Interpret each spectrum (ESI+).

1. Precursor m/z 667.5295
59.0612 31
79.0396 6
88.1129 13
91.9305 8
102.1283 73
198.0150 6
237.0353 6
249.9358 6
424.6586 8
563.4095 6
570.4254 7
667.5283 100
The ion is C41H72NaO5+. This ion alone may not settle the call. Some main peaks are unassigned, so the spectrum may be mixed. RT = 835 s

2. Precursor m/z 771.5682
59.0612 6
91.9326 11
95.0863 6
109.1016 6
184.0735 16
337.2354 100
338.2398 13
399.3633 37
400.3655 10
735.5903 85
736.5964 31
Losses from the precursor: HCl to 735.5903. Low-mass fragments fit 109.1016 C8H13+, 95.0863 C7H11+, 59.0612 C2H7N2+. No formula scored well. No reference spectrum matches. RT = 831 s

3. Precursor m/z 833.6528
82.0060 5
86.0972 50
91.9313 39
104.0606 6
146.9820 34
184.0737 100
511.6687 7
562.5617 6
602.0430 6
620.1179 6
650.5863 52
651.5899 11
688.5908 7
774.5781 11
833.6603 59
Tentative composition C47H91N2NaO6P+. RT = 819 s.
Peak assignments: 833.6603 = precursor; 774.5781 = C44H82NNaO6P+ (loss of C3H9N); 562.5617 = C37H72NO2+; 86.0972 = C5H12N+

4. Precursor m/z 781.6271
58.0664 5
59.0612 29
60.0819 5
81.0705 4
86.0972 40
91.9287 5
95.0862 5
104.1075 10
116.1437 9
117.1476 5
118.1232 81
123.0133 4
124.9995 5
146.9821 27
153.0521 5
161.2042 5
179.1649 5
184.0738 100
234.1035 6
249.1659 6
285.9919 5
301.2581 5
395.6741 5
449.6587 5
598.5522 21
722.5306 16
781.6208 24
A weak lead: SM 40:4;O2, C45H85N2O6P, [M+H]+. RT = 819 s.
Peak assignments: 781.6208 = precursor; 249.1659 = C19H21+; 184.0738 = C5H15NO4P+; 118.1232 = C6H16NO+; 116.1437 = C7H18N+; 104.1075 = C5H14NO+; 95.0862 = C7H11+; 86.0972 = C5H12N+; 81.0705 = C6H9+; 60.0819 = C3H10N+; 59.0612 = C2H7N2+; 58.0664 = C3H8N+

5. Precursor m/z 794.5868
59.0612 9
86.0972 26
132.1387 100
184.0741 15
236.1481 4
Tentative composition C44H86KNO6P+. This ion alone may not settle the call. RT = 832 s.
Peak assignments: 132.1387 = C7H18NO+; 86.0972 = C5H12N+

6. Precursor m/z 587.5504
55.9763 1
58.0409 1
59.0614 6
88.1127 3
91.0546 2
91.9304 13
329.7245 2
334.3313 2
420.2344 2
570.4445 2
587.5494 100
The ion is C36H72N2NaO2+. This ion alone may not settle the call. RT = 825 s

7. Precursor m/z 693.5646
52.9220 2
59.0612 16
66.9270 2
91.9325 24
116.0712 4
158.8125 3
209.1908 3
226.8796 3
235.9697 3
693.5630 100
The ion is C40H78NaO7+. This ion alone may not settle the call. RT = 832 s

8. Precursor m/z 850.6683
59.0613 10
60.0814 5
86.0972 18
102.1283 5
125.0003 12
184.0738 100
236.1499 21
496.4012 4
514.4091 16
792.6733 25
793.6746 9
Tentative composition C50H93NO7P+. RT = 829 s.
Peak assignments: 184.0738 = C5H15NO4P+; 125.0003 = C2H6O4P+; 102.1283 = C6H16N+; 86.0972 = C5H12N+; 60.0814 = C3H10N+

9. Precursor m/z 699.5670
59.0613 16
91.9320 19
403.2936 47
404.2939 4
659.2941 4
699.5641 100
Tentatively CCCCCCCC=CC(CCCCCCC(=O)NC(CCCN)C(=O)O)OC(=O)CCCCCCCC=CCCCCCCCCC or a related isomer (C41H76N2O5, [M+Na]+). A better scan would help confirm this. RT = 818 s.
Peak assignments: 699.5641 = precursor; 403.2936 = C22H40N2NaO3+; 59.0613 = C2H7N2+
Ranked candidates for C41H76N2O5 [M+Na]+: CCCCCCCC=CC(CCCCCCC(=O)NC(CCCN)C(=O)O)OC(=O)CCCCCCCC=CCCCCCCCCC: 0.27; something else: 0.73

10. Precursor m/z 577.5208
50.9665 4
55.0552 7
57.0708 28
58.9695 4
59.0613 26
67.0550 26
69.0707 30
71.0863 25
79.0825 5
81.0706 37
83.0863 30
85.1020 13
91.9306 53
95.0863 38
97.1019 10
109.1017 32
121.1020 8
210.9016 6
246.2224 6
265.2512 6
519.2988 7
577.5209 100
The ion is C37H69O4+. Class: Glycerolipids. RT = 835 s.
Peak assignments: 577.5209 = precursor; 121.1020 = C9H13+; 109.1017 = C8H13+; 97.1019 = C7H13+; 95.0863 = C7H11+; 85.1020 = C6H13+; 83.0863 = C6H11+; 81.0706 = C6H9+; 71.0863 = C5H11+; 69.0707 = C5H9+; 67.0550 = C5H7+; 57.0708 = C4H9+; 55.0552 = C4H7+

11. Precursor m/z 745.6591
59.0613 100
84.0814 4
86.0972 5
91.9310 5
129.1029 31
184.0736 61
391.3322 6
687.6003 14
Low-mass fragments fit 86.0972 C5H12N+, 59.0613 C2H7N2+. Ranked ion formulas (unconfirmed): C43H90N2O5P+ (score 0.18, explains 78%). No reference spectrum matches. RT = 818 s

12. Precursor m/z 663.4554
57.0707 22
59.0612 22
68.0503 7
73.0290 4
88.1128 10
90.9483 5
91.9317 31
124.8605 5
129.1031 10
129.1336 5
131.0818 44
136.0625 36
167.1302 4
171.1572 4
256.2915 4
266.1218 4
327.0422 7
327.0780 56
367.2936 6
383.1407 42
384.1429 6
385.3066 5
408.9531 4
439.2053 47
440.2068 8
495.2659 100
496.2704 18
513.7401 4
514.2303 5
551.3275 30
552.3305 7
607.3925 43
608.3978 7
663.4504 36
The ion is C42H64O4P+. A better scan would help confirm this. RT = 827 s.
Peak assignments: 663.4504 = precursor; 607.3925 = C38H56O4P+ (loss of C4H8); 495.2659 = C30H40O4P+; 439.2053 = C26H32O4P+; 383.1407 = C22H24O4P+; 327.0780 = C18H16O4P+; 57.0707 = C4H9+
Ranked candidates for C42H63O4P [M+H]+: Tris(2,4-di-tert-butylphenyl)phosphate, CC(C)(C)c1ccc(OP(=O)(Oc2ccc(C(C)(C)C)cc2C(C)(C)C)Oc2ccc(C(C)(C)C)cc2C(C)(C)C)c(C(C)(C)C)c1: 0.41; tris(2,6-ditert-butylphenyl) phosphate, CC(C)(C)c1cccc(C(C)(C)C)c1OP(=O)(Oc1c(C(C)(C)C)cccc1C(C)(C)C)Oc1c(C(C)(C)C)cccc1C(C)(C)C: 0.14; tris(2,5-ditert-butylphenyl) phosphate, CC(C)(C)c1ccc(C(C)(C)C)c(OP(=O)(Oc2cc(C(C)(C)C)ccc2C(C)(C)C)Oc2cc(C(C)(C)C)ccc2C(C)(C)C)c1: 0.05; CC(C)(C)c1cc(OP(=O)(Oc2ccc(C(C)(C)C)cc2C(C)(C)C)Oc2ccc(C(C)(C)C)cc2C(C)(C)C)cc(C(C)(C)C)c1: 0.04; tris(2,3-ditert-butylphenyl) phosphate, CC(C)(C)c1cccc(OP(=O)(Oc2cccc(C(C)(C)C)c2C(C)(C)C)Oc2cccc(C(C)(C)C)c2C(C)(C)C)c1C(C)(C)C: 0.03; something else: 0.33

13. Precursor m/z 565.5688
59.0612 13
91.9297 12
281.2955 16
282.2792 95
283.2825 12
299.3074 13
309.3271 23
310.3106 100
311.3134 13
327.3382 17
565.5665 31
[M+H]+ of C36H72N2O2; probably N-[2-(hexadecanoylamino)ethyl]octadecanamide, CCCCCCCCCCCCCCCCCC(=O)NCCNC(=O)CCCCCCCCCCCCCCC or a near isomer. Class: Fatty Acyls. RT = 824 s.
Peak assignments: 565.5665 = precursor; 327.3382 = C20H43N2O+; 310.3106 = C20H40NO+; 309.3271 = C20H41N2+; 299.3074 = C18H39N2O+; 282.2792 = C18H36NO+; 281.2955 = C18H37N2+; 59.0612 = C2H7N2+
Ranked candidates for C36H72N2O2 [M+H]+: N-[2-(hexadecanoylamino)ethyl]octadecanamide, CCCCCCCCCCCCCCCCCC(=O)NCCNC(=O)CCCCCCCCCCCCCCC: 0.73; something else: 0.27

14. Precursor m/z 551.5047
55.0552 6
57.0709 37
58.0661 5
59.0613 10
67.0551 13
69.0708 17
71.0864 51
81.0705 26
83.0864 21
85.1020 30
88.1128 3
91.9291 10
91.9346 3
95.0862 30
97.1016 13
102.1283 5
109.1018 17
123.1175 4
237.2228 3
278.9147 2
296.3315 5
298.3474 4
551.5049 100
Tentative composition C35H67O4+. RT = 833 s.
Peak assignments: 551.5049 = precursor; 237.2228 = C16H29O+; 123.1175 = C9H15+; 109.1018 = C8H13+; 97.1016 = C7H13+; 95.0862 = C7H11+; 85.1020 = C6H13+; 83.0864 = C6H11+; 81.0705 = C6H9+; 71.0864 = C5H11+; 69.0708 = C5H9+; 67.0551 = C5H7+; 57.0709 = C4H9+; 55.0552 = C4H7+

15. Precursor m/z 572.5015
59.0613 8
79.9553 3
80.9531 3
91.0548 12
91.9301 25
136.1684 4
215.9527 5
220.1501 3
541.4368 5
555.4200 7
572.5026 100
Low-mass fragments fit 91.0548 C7H7+, 59.0613 C2H7N2+. No formula scored well. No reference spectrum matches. RT = 819 s

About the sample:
Organism: Homo sapiens
Mass spectrometer: Q-Exactive
Preparation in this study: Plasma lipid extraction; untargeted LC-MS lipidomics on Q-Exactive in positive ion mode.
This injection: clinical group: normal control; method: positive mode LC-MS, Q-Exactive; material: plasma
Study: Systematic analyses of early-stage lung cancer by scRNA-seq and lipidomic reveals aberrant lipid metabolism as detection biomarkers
